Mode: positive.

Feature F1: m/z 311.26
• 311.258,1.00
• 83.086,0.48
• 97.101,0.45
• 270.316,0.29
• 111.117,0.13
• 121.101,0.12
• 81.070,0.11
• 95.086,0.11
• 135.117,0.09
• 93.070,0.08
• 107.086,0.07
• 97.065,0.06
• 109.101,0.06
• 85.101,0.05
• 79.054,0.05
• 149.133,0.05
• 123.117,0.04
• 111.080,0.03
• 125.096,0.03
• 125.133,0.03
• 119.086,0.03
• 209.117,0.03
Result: Fragments with one fitting formula: 111.117 C8H15+, 97.101 C7H13+, 83.086 C6H11+. Observed at 631 s.

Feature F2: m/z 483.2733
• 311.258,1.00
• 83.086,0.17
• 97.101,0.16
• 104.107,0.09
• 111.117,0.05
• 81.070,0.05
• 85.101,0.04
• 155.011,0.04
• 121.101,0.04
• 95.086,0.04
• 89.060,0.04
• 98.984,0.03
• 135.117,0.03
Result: Fragments with one fitting formula: 104.107 C5H14NO+, 97.101 C7H13+, 83.086 C6H11+. Observed at 631 s.

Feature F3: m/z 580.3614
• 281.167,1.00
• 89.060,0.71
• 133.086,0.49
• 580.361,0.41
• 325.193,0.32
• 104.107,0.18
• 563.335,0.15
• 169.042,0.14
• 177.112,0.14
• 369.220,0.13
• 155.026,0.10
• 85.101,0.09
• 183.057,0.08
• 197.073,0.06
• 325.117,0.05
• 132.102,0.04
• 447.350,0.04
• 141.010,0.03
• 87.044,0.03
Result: Fragments with one fitting formula: 133.086 C6H13O3+, 104.107 C5H14NO+, 89.060 C4H9O2+. Possible markers: 133.086 (polyethylene glycol unit), 104.107 (choline), 89.060 (polyethylene glycol unit). Observed at 650 s.

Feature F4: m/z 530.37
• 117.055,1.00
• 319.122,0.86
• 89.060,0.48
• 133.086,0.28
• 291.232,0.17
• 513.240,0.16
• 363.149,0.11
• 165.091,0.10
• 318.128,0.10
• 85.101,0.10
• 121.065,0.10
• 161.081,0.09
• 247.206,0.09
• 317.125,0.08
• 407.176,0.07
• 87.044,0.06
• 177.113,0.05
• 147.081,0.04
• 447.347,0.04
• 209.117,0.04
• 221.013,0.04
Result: Fragments with one fitting formula: 133.086 C6H13O3+, 117.055 C5H9O3+, 89.060 C4H9O2+. Possible markers: 133.086 (polyethylene glycol unit), 89.060 (polyethylene glycol unit). Observed at 657 s.

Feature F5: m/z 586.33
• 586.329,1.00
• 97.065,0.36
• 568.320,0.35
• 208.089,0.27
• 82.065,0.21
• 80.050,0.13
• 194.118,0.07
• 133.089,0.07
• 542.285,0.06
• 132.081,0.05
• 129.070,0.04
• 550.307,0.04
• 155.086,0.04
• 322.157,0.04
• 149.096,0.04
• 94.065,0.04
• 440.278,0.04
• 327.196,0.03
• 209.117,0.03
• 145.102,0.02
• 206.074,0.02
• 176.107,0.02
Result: Fragments with one fitting formula: 97.065 C6H9O+, 82.065 C5H8N+, 80.050 C5H6N+. Observed at 638 s.

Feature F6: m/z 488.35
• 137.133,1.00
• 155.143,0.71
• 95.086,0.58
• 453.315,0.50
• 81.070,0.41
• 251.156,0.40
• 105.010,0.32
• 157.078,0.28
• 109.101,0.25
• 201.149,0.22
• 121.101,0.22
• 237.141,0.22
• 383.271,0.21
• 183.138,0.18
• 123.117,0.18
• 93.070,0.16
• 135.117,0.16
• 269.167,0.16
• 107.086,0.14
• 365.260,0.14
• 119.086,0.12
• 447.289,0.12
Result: Fragments with one fitting formula: 155.143 C10H19O+, 137.133 C10H17+, 95.086 C7H11+. Observed at 647 s.

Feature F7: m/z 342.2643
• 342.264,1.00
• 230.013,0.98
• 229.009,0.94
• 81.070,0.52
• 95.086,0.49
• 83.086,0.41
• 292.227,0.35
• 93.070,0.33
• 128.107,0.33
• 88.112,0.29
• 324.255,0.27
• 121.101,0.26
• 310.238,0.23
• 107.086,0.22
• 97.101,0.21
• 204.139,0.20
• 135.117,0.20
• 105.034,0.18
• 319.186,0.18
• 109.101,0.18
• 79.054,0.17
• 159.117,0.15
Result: Fragments with one fitting formula: 95.086 C7H11+, 83.086 C6H11+, 81.070 C6H9+. Observed at 607 s.

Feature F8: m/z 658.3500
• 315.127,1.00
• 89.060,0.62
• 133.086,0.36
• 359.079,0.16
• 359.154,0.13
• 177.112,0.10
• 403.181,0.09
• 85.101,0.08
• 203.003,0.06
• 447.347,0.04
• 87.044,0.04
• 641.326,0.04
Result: Fragments with one fitting formula: 133.086 C6H13O3+, 89.060 C4H9O2+, 85.101 C6H13+. Possible markers: 133.086 (polyethylene glycol unit), 89.060 (polyethylene glycol unit). Observed at 658 s.

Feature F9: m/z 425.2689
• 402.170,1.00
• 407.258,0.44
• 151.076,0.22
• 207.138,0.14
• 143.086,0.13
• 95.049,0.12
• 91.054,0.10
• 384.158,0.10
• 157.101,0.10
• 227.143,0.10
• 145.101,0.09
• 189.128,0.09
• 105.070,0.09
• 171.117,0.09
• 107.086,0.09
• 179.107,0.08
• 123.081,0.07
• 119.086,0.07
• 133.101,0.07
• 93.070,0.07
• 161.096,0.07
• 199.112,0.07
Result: Fragments with one fitting formula: 143.086 C11H11+, 95.049 C6H7O+, 91.054 C7H7+. Observed at 595 s.

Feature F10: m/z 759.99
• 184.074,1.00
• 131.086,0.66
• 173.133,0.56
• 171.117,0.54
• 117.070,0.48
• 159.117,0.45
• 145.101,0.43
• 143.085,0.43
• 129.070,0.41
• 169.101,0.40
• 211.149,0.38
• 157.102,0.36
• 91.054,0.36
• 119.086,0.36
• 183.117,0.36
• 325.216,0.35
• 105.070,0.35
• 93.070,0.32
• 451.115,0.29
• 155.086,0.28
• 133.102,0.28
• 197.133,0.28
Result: Fragments with one fitting formula: 173.133 C13H17+, 171.117 C13H15+, 131.086 C10H11+. Observed at 628 s.

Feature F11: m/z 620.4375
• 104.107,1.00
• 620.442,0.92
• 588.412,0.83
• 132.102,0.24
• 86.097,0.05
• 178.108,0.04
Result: Fragments with one fitting formula: 132.102 C6H14NO2+, 104.107 C5H14NO+. Possible markers: 104.107 (choline). Observed at 649 s.

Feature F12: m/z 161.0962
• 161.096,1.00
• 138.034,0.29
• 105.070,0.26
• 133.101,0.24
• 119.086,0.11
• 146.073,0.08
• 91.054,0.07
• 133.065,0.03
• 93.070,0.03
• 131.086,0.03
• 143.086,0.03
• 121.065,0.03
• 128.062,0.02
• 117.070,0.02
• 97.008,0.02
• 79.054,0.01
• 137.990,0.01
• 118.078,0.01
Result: Fragments with one fitting formula: 133.101 C10H13+, 119.086 C9H11+, 105.070 C8H9+. Observed at 623 s.

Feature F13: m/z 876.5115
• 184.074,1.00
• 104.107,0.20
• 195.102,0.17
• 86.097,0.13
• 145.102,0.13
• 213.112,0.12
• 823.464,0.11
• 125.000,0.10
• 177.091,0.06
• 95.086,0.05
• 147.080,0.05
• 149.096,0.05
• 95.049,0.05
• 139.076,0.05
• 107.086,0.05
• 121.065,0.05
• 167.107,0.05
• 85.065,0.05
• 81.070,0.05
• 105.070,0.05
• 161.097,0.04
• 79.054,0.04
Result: Fragments with one fitting formula: 145.102 C11H13+, 104.107 C5H14NO+, 86.097 C5H12N+. Possible markers: 104.107 (choline). Observed at 616 s.

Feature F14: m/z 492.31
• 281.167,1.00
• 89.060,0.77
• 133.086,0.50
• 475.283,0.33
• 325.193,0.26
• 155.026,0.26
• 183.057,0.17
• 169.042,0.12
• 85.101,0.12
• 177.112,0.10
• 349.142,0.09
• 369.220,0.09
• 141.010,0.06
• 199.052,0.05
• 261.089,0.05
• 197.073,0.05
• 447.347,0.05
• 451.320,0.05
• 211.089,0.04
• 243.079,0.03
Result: Fragments with one fitting formula: 133.086 C6H13O3+, 89.060 C4H9O2+, 85.101 C6H13+. Possible markers: 133.086 (polyethylene glycol unit), 89.060 (polyethylene glycol unit). Observed at 649 s.

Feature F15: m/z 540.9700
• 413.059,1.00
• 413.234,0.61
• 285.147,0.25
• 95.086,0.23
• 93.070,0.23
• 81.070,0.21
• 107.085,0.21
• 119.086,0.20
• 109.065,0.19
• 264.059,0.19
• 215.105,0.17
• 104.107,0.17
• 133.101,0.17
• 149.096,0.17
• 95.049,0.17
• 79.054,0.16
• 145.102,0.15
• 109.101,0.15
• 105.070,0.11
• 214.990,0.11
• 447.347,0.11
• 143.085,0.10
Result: Fragments with one fitting formula: 95.086 C7H11+, 93.070 C7H9+, 81.070 C6H9+. Observed at 610 s.

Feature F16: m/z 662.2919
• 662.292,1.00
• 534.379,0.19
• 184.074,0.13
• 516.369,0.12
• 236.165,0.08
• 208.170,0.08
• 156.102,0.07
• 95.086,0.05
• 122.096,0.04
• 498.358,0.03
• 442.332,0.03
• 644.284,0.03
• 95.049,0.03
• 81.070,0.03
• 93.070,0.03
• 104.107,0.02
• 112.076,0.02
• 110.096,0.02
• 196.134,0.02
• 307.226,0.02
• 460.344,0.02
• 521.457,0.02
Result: Fragments with one fitting formula: 156.102 C8H14NO2+, 122.096 C8H12N+, 95.086 C7H11+. Observed at 620 s.

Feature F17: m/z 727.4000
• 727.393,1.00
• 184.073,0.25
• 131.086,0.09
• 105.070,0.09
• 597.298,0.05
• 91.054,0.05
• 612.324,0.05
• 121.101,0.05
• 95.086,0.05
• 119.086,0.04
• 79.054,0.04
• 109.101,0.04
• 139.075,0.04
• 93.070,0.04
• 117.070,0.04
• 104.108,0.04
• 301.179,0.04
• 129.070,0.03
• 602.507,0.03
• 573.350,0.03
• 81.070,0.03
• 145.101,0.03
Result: Fragments with one fitting formula: 131.086 C10H11+, 105.070 C8H9+, 91.054 C7H7+. Possible markers: 91.054 (benzyl or tropylium). Observed at 633 s.

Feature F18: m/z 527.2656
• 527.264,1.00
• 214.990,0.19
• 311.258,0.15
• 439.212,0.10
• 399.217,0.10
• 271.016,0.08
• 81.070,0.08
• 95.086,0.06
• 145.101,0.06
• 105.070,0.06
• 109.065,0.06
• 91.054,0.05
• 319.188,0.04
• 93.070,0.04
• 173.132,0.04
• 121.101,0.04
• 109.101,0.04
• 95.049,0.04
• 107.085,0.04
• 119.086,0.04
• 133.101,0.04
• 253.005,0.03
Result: Fragments with one fitting formula: 145.101 C11H13+, 95.086 C7H11+, 81.070 C6H9+. Observed at 606 s.

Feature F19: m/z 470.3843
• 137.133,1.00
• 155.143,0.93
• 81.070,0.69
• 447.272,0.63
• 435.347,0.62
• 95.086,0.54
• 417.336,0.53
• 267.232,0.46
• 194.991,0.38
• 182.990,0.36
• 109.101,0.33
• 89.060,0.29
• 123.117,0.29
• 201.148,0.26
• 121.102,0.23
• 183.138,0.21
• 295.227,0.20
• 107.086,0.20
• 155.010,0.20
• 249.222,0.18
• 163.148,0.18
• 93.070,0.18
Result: Fragments with one fitting formula: 155.143 C10H19O+, 137.133 C10H17+, 81.070 C6H9+. Observed at 608 s.

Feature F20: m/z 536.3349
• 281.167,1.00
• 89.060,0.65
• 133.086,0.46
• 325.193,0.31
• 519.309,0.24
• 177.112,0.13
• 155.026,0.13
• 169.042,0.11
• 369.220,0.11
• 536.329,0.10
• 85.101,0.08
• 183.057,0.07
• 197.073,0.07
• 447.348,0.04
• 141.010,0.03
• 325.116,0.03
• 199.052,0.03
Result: Fragments with one fitting formula: 133.086 C6H13O3+, 89.060 C4H9O2+, 85.101 C6H13+. Possible markers: 133.086 (polyethylene glycol unit), 89.060 (polyethylene glycol unit). Observed at 651 s.

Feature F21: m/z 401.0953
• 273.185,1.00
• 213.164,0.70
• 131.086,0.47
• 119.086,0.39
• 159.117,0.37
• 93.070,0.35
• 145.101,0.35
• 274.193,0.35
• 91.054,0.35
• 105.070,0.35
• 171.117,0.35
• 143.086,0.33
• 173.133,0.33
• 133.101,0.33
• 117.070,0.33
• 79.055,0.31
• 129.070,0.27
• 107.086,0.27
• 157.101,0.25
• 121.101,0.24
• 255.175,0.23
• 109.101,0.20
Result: Fragments with one fitting formula: 159.117 C12H15+, 131.086 C10H11+, 119.086 C9H11+. Observed at 607 s.

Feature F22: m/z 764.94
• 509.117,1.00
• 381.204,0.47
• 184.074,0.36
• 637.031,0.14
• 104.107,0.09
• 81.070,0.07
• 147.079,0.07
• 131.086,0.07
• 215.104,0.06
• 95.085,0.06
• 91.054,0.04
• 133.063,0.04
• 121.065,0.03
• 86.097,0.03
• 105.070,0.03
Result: Fragments with one fitting formula: 131.086 C10H11+, 104.107 C5H14NO+, 81.070 C6H9+. Observed at 629 s.

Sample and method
Study organism: Pseudonitzschia
Mass spectrometer: Q-Exactive
Study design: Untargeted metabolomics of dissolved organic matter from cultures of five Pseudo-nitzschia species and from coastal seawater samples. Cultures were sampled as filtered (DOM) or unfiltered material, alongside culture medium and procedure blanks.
Extract: unfiltered
Material: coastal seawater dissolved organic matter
Setting: coastal seawater site
Dataset: Pseudonitzschia Metabolomes
MassIVE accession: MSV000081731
